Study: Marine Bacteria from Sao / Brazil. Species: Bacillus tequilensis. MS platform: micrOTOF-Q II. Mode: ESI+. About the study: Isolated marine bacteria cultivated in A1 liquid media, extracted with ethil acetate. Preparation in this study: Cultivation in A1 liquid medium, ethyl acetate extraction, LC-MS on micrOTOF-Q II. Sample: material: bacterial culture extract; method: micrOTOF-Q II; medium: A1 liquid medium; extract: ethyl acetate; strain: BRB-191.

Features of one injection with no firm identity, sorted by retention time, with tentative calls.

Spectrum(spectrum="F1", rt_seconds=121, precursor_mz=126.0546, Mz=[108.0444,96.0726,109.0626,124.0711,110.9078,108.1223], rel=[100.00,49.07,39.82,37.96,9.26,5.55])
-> Ion C6H8NO2+, likely [M+H]+ of C6H7NO2; structure open. Some main peaks are unassigned, so the spectrum may be mixed.

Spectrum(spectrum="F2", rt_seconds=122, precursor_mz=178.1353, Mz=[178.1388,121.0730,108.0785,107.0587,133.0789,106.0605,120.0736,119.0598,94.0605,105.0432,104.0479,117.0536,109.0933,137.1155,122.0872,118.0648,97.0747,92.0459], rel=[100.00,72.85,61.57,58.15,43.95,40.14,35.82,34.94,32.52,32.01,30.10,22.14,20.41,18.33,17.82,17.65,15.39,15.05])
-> Small ions: 118.0648 C8H8N+.

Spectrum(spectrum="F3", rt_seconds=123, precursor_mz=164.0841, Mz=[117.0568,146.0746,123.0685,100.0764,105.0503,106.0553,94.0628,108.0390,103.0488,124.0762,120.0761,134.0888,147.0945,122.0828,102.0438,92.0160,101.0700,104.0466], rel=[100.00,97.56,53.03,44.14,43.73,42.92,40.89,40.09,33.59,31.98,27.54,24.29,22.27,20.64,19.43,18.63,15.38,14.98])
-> Small ions: 101.0700 C4H9N2O+.

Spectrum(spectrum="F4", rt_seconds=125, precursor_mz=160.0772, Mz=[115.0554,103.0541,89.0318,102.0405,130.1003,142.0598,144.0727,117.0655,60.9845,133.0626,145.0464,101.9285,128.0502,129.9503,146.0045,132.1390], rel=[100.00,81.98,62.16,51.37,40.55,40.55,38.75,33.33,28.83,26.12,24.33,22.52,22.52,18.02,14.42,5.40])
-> Ion formula probably C10H10NO+. This scan alone may not settle the call. Some main peaks are unassigned, so the spectrum may be mixed.

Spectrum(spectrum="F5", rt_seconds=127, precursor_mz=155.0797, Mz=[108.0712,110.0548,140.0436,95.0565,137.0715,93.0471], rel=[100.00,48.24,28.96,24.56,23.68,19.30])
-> Ion formula probably C5H12N2NaO2+. Some main peaks are unassigned, so the spectrum may be mixed.

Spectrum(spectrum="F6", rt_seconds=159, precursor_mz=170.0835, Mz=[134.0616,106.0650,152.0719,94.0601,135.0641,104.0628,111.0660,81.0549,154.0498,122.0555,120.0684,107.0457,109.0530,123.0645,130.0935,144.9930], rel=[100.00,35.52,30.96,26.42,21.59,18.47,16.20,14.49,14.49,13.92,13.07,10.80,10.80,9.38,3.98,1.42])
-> Mass differences fit H2O to 152.0719, 2 H2O to 134.0616.

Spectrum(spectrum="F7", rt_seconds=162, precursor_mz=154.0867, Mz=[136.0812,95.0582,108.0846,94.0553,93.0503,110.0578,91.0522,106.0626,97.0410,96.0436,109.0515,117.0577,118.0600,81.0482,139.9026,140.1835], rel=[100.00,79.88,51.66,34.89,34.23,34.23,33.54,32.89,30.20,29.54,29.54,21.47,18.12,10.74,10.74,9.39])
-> Ion C8H12NO2+, likely [M+H]+ of C8H11NO2; structure open. Some main peaks are unassigned, so the spectrum may be mixed.

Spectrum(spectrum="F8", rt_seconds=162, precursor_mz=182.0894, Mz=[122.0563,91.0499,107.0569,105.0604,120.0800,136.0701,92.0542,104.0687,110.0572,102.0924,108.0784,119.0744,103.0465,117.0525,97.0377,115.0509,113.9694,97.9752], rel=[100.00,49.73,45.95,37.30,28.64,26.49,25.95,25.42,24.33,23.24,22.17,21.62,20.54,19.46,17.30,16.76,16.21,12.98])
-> Mass differences fit C2H5NO2 to 107.0569. Small ions: 117.0525 C5H9O3+, 104.0687 C4H10NO2+, 102.0924 C5H12NO+.
